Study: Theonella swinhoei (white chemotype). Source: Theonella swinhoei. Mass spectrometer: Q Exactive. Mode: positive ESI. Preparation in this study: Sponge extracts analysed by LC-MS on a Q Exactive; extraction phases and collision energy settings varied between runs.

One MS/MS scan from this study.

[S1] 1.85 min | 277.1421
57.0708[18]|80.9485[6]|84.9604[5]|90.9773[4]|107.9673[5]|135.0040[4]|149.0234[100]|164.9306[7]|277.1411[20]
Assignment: Small ions: 57.0708 C4H9+.
